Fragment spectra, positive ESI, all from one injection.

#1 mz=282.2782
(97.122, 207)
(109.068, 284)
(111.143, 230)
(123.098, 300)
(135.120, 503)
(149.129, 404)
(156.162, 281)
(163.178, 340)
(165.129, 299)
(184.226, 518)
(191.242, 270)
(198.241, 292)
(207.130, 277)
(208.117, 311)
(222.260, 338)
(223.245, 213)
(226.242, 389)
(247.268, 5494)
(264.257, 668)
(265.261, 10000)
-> Ion formula probably C18H36NO+. RT = 22.3 min

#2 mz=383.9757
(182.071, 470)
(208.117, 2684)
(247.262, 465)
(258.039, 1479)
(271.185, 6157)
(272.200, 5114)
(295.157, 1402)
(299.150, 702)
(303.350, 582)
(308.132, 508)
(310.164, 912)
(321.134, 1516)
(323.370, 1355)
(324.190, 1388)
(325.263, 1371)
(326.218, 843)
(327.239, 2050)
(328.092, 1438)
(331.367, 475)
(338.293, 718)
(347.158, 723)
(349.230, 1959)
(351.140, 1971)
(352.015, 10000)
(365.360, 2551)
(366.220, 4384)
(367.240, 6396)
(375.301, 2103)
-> Ion formula probably C15H11ClNO5S2+. A better scan would help confirm this. Some main peaks are unassigned, so the spectrum may be mixed. RT = 3.6 min

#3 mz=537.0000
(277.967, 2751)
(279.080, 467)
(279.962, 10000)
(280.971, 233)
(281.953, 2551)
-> Likely inorganic or metal-containing ion. Confidence 0.65. RT = 2.7 min

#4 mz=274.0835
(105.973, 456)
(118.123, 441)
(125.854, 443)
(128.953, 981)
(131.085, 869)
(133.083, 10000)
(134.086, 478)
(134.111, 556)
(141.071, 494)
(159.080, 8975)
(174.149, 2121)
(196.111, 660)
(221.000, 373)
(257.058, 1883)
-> Losses from the precursor: NH3 to 257.058. Small ions: 131.085 C10H11+. No formula scored well. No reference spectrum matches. RT = 3.0 min

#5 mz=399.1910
(98.060, 87)
(108.081, 866) C7H10N+
(150.091, 231) C9H12NO+
(160.076, 99) C10H10NO+
(172.076, 77)
(174.091, 88)
(184.076, 204) C12H10NO+
(186.091, 70)
(196.076, 396) C13H10NO+
(198.091, 1541) C13H12NO+
(210.092, 59)
(224.107, 648) C15H14NO+
(226.123, 630) C15H16NO+
(236.107, 50)
(253.134, 534) C16H17N2O+
(262.123, 170) C18H16NO+
(276.138, 160) C19H18NO+
(288.138, 244) C20H18NO+
(294.149, 76)
(295.144, 887) C18H19N2O2+
(295.179, 67)
(305.165, 442) C20H21N2O+
(323.176, 2365) C20H23N2O2+
(399.191, 10000) C22H27N2O5+ precursor
-> Ion C22H27N2O5+, likely [M+H]+ of C22H26N2O5; structure open. Confidence 0.79. RT = 2.9 min.
Possible structures for C22H26N2O5 [M+H]+ (probability): CC=C1CN2C3CC45c6cc(O)ccc6N(COC)C4(O3)C2CC1C5C(=O)OC (13%); none of these (87%)

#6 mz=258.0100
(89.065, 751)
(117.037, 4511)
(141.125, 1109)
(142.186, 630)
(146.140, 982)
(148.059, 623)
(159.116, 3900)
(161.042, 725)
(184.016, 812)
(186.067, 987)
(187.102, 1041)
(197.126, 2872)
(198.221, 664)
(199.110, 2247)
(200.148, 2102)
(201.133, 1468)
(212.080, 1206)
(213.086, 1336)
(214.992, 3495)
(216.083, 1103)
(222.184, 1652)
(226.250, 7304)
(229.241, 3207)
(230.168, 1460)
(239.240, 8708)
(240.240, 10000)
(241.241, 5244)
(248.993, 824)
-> No formula scored well. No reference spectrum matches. RT = 3.7 min

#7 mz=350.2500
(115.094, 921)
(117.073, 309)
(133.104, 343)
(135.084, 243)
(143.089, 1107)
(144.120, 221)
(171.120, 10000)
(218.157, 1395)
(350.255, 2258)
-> Formula candidates: C21H36NOS+ (score 0.90, explains 83%). The first would be C21H35NOS as [M+H]+. If C21H36NOS+: assigned ions: 218.157 C11H24NOS+, 171.120 C10H19S+, 143.089 C8H15S+. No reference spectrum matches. RT = 7.5 min

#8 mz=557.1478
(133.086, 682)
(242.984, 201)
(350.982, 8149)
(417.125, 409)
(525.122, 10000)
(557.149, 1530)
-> Losses from the precursor: CH4O to 525.122. Small ions: 133.086 C6H13O3+. Formula candidates: C19H34KO16+ (score 0.21, explains 100%). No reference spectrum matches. RT = 7.1 min

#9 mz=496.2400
(256.067, 972) C14H8F2N3+
(257.165, 799)
(257.999, 10000)
(259.045, 385)
(479.418, 875)
-> [M+H]+ of C25H32F3N3O4; a weak lead is Silodosin, CC(Cc1cc2c(c(C(N)=O)c1)N(CCCO)CC2)NCCOc1ccccc1OCC(F)(F)F or something close to it. Confidence 0.52. RT = 10.5 min.
Possible structures for C25H32F3N3O4 [M+H]+ (probability): Silodosin, CC(Cc1cc2c(c(C(N)=O)c1)N(CCCO)CC2)NCCOc1ccccc1OCC(F)(F)F (48%); none of these (52%)

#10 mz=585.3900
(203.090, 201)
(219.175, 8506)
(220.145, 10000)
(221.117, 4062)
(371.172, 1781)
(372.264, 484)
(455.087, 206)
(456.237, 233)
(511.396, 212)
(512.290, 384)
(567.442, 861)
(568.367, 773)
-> Formula candidates: C34H53N2O6+ (score 0.23, explains 74%). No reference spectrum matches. RT = 8.3 min

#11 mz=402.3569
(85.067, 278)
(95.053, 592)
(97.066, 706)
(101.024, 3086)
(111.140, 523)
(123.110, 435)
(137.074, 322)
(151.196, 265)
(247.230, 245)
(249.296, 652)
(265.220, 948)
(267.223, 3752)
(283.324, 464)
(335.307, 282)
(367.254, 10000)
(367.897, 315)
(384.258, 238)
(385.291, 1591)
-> Ion formula C23H48NO4+; adduct and structure open. A better scan would help confirm this. Some main peaks are unassigned, so the spectrum may be mixed. RT = 15.0 min

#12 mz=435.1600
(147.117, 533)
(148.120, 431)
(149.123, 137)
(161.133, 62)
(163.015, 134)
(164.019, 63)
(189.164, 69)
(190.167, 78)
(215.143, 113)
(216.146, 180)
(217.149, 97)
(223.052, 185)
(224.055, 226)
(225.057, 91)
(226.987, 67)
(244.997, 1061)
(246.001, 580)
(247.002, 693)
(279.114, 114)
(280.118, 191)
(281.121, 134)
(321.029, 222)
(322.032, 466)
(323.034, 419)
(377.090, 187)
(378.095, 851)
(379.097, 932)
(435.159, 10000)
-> Losses from the precursor: C4H8 to 379.097. Small ions: 161.133 C12H17+, 147.117 C11H15+. No formula scored well. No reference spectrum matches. RT = 7.6 min

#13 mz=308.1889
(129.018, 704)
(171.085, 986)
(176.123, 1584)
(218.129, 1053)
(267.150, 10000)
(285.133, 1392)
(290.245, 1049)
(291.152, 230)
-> Formula candidates: C14H30NO4S+ (score 0.22, explains 49%). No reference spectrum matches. RT = 7.4 min

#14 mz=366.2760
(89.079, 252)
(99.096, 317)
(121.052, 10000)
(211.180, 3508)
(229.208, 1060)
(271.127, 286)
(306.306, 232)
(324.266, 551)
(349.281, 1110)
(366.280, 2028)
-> No formula scored well. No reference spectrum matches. RT = 13.8 min

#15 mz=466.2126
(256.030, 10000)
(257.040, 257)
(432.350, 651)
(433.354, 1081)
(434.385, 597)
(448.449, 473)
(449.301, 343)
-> Formula candidates: C29H28N3O3+ (score 0.14, explains 42%). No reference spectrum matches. RT = 9.1 min

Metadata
Organism: Homo sapiens
Instrument: LTQ Velos ETD
Study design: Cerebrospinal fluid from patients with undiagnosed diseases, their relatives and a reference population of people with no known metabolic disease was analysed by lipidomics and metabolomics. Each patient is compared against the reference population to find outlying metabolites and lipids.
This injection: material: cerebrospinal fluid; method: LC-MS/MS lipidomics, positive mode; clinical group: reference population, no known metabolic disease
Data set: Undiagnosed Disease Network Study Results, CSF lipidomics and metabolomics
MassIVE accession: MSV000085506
